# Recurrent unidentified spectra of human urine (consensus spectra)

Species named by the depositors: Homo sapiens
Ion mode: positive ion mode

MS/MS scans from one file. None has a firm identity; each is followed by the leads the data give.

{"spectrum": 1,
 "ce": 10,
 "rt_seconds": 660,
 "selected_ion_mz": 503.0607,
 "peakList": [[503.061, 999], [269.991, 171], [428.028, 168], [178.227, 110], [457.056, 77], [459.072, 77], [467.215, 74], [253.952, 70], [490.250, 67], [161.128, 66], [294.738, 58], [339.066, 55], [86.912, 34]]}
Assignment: Losses from the precursor: CO2 to 459.072, CH2O2 to 457.056, C2H5NO2 to 428.028. Formula: undetermined. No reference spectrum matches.

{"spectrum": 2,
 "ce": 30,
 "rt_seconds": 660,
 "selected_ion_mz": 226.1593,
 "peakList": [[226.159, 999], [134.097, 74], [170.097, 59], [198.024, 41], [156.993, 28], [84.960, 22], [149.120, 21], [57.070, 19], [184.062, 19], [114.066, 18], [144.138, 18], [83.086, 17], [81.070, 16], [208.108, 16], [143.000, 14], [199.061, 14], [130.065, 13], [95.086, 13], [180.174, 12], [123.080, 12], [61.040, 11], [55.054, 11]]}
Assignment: Composition C16H20N+; not identified further.

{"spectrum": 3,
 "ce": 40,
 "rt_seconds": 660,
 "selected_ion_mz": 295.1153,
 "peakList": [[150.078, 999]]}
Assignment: Best ion formula, uncertain: C11H15N6O4+.
Chance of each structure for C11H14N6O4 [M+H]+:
- CNc1ncnc2c1ncn2C1OC(C(=O)O)C(N)C1O (0.17)
- CC(O)C(NC(=O)N(C)c1ncnc2nc[nH]c12)C(=O)O (0.04)
- other (0.79)
Fragment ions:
- 150.078 = C6H8N5+

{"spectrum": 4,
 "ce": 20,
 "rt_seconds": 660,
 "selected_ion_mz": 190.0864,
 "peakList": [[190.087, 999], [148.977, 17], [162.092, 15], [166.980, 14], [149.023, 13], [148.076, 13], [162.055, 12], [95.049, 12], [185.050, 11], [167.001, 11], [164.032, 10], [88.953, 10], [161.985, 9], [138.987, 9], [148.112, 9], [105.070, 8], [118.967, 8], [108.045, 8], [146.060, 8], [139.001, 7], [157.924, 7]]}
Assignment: C11H12NO2+; most likely C11H11NO2 as [M+H]+. No structure assigned.

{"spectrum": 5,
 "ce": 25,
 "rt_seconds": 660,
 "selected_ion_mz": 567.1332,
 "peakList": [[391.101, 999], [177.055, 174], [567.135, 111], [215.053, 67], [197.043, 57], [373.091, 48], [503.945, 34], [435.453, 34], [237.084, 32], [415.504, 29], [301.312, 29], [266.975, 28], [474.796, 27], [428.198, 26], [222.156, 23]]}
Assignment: Best ion formula, uncertain: C23H28NaO15+.
Fragment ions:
- 567.135 = C23H28NaO15+ precursor
- 391.101 = C17H20NaO9+
- 373.091 = C17H18NaO8+
- 215.053 = C7H12NaO6+
- 197.043 = C7H10NaO5+
- 177.055 = C10H9O3+

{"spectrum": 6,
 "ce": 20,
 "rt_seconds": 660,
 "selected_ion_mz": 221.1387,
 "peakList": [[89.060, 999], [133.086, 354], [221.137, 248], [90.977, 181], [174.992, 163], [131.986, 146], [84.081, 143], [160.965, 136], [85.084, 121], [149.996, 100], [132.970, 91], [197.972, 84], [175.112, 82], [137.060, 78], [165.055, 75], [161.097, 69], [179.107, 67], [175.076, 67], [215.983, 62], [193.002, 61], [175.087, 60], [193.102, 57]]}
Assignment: Fragments with one fitting formula: 133.086 C6H13O3+, 89.060 C4H9O2+, 84.081 C5H10N+. Possible markers: 133.086 (polyethylene glycol unit), 89.060 (polyethylene glycol unit). Formula: undetermined. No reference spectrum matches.

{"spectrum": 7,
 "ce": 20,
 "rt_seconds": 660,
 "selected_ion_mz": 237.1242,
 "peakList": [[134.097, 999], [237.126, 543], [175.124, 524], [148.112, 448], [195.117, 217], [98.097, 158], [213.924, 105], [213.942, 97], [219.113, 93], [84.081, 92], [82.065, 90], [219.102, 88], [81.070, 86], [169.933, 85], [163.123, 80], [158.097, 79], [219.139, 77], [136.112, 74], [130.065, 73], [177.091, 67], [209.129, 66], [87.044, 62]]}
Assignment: Tentative formulas, best first: C12H17N2O3+ (score 0.69, explains 74%). If right, neutral C12H16N2O3, [M+H]+. Under C12H17N2O3+: fragment formulas: 219.113 C12H15N2O2+, 209.129 C11H17N2O2+, 177.091 C11H13O2+, 175.124 C11H15N2+, 163.123 C10H15N2+, 158.097 C11H12N+, 148.112 C10H14N+, 136.112 C9H14N+, 134.097 C9H12N+, 130.065 C9H8N+, 98.097 C6H12N+, 87.044 C4H7O2+, 84.081 C5H10N+, 82.065 C5H8N+, 81.070 C6H9+. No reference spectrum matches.

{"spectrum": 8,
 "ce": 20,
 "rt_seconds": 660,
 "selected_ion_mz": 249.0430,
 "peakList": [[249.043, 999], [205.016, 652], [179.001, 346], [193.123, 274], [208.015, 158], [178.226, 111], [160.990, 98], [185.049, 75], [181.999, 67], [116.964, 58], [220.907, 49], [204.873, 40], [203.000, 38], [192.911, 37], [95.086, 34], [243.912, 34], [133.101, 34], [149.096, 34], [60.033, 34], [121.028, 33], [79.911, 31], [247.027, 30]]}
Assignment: Fragments with one fitting formula: 95.086 C7H11+. Formula: undetermined. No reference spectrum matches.

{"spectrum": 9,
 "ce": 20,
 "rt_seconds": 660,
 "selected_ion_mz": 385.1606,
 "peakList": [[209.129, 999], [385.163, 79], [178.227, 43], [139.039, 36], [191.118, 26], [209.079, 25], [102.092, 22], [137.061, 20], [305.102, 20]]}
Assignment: Best ion formula, uncertain: C17H25N2O8+.
Fragment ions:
- 385.163 = C17H25N2O8+ precursor
- 209.129 = C11H17N2O2+

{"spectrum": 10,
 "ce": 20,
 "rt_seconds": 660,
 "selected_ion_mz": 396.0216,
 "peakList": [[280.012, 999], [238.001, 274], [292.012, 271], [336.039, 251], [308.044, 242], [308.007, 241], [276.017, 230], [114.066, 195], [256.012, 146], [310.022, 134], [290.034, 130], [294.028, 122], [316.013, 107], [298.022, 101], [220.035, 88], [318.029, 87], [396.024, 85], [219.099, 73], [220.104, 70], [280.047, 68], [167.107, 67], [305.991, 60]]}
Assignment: Losses from the precursor: C3H2O3 to 310.022. Fragments with one fitting formula: 167.107 C10H15O2+, 114.066 C4H8N3O+. Formula: undetermined. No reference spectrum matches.

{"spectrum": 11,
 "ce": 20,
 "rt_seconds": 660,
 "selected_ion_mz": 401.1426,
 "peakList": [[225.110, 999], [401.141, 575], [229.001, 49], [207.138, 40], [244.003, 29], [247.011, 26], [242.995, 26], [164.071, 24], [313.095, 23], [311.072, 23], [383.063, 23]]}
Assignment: Best ion formula, uncertain: C16H26NaO10+. This scan alone may not settle the call.
Fragment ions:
- 401.141 = C16H26NaO10+ precursor
- 225.110 = C10H18NaO4+
- 207.138 = C13H19O2+

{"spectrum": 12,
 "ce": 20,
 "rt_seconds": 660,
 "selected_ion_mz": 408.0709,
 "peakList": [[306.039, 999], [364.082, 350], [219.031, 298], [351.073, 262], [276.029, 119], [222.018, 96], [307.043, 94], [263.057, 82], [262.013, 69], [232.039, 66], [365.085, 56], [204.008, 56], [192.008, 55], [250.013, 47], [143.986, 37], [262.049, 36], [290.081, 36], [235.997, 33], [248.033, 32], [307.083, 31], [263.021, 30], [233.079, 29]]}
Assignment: Losses from the precursor: CO2 to 364.082, C5H8O4 to 276.029. Tentative formulas, best first: C13H18N3O10S+ (score 0.32, explains 92%). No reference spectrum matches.

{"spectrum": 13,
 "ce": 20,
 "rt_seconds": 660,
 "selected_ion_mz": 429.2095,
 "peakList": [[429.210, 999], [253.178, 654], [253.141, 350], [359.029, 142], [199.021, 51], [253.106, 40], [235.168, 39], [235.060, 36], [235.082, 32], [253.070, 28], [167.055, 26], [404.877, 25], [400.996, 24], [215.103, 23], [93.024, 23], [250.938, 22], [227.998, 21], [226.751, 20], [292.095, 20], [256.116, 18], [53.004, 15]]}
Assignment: Losses from the precursor: C6H8O6 to 253.178. Formula: undetermined. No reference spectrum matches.

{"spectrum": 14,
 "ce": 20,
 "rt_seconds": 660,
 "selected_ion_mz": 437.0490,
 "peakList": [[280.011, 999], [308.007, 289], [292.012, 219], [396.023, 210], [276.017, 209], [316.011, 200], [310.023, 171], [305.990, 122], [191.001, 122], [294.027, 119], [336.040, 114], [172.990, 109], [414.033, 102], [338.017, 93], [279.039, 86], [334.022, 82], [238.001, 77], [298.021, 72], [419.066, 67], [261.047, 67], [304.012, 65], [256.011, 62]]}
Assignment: Best ion formula, uncertain: C17H18KO11+. Another ion of the same compound would help confirm this.

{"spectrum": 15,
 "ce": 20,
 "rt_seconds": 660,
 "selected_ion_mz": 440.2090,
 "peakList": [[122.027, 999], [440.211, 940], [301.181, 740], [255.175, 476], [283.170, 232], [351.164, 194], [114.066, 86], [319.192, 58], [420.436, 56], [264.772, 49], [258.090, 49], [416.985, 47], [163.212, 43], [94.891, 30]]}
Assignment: Best ion formula, uncertain: C22H34NO6S+.
Fragment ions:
- 440.211 = C22H34NO6S+ precursor
- 351.164 = C19H27O4S+
- 319.192 = C19H27O4+
- 301.181 = C19H25O3+
- 283.170 = C19H23O2+
- 255.175 = C18H23O+
- 122.027 = C3H8NO2S+

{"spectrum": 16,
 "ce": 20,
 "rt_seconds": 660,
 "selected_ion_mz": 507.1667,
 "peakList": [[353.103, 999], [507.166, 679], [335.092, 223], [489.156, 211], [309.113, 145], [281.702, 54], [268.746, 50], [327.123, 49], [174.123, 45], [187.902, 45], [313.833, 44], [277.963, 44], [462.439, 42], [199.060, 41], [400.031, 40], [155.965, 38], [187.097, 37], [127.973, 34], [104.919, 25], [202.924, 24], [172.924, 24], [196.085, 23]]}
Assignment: Losses from the precursor: H2O to 489.156. Tentative formulas, best first: C28H27O9+ (score 0.68, explains 50%). Under C28H27O9+: assigned ions: 489.156 C28H25O8+, 353.103 C20H17O6+, 335.092 C20H15O5+, 327.123 C19H19O5+, 309.113 C19H17O4+, 199.060 C9H11O5+. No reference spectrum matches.

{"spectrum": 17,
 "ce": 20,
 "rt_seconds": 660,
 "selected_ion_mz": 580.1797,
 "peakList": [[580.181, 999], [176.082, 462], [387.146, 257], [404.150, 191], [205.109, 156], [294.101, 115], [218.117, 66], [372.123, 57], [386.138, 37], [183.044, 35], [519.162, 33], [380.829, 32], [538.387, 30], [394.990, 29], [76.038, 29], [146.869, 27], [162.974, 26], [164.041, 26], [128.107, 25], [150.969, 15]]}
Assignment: C25H31ClN5O9+; most likely C25H30ClN5O9 as [M+H]+. No structure assigned.
Fragment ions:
- 580.181 = C25H31ClN5O9+ precursor
- 387.146 = C22H19N4O3+
- 294.101 = C14H17ClN3O2+
- 218.117 = C8H17ClN5+
- 205.109 = C10H13N4O+
- 176.082 = C9H10N3O+
- 128.107 = C7H14NO+

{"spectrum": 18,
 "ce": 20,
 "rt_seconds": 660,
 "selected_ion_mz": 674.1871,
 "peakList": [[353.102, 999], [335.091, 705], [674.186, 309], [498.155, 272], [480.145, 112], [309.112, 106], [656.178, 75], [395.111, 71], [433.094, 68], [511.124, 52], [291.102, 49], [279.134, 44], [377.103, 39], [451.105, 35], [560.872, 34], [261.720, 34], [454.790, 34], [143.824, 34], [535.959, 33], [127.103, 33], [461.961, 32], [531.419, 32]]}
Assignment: Losses from the precursor: C6H8O6 to 498.155. Tentative formulas, best first: C35H32NO13+ (score 0.62, explains 71%). If right, neutral C35H31NO13, [M+H]+. Under C35H32NO13+: fragment formulas: 656.178 C35H30NO12+, 511.124 C26H23O11+, 498.155 C29H24NO7+, 480.145 C29H22NO6+, 353.102 C20H17O6+, 335.091 C20H15O5+, 309.112 C19H17O4+, 291.102 C19H15O3+. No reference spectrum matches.

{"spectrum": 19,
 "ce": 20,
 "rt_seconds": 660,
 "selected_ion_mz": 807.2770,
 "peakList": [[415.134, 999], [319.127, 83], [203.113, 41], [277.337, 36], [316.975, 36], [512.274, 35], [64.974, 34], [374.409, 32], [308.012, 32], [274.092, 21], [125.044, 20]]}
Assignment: C32H40N12NaO12+; most likely C16H20N6O6 as [2M+Na]+. No structure assigned. Another ion of the same compound would help confirm this.
Fragment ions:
- 203.113 = C7H15N4O3+

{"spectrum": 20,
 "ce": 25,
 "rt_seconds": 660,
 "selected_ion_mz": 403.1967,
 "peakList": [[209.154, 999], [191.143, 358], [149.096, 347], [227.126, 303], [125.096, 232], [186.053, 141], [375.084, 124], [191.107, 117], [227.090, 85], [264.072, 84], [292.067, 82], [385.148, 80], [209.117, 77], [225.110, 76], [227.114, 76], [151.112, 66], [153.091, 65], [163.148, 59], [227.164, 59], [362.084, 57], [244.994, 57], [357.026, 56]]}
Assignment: C19H31O9+; most likely C19H30O9 as [M+H]+. No structure assigned.
Fragment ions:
- 227.164 = C13H23O3+
- 209.154 = C13H21O2+
- 209.117 = C12H17O3+
- 191.143 = C13H19O+
- 191.107 = C12H15O2+
- 186.053 = C8H10O5+•
- 163.148 = C12H19+
- 153.091 = C9H13O2+
- 151.112 = C10H15O+
- 149.096 = C10H13O+
- 125.096 = C8H13O+

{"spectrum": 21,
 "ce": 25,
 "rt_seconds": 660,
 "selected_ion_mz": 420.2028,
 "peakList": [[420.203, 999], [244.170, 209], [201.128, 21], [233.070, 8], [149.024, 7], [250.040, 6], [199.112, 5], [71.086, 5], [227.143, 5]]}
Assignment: Tentatively O=C(O)C1OC(Oc2ccc3c(c2)C24CCCCC2C(C3)NCC4)C(O)C(O)C1O or a related isomer (C22H29NO7, [M+H]+).
Chance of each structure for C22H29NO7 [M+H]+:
- O=C(O)C1OC(Oc2ccc3c(c2)C24CCCCC2C(C3)NCC4)C(O)C(O)C1O (0.66)
- O=C(O)C1OC(Oc2ccc3c(c2)C24CCNC(CC2)CC4CC3)C(O)C(O)C1O (0.04)
- other (0.30)
Fragment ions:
- 420.203 = C22H30NO7+ precursor
- 244.170 = C16H22NO+
- 201.128 = C14H17O+

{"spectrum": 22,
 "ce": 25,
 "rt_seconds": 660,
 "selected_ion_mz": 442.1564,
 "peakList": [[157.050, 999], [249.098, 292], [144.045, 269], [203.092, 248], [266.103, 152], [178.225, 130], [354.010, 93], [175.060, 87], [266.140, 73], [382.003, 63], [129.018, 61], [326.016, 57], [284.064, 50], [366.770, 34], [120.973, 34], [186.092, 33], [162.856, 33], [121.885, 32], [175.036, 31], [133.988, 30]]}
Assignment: Fragments with one fitting formula: 157.050 C7H9O4+, 129.018 C5H5O4+. Formula: undetermined. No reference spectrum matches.
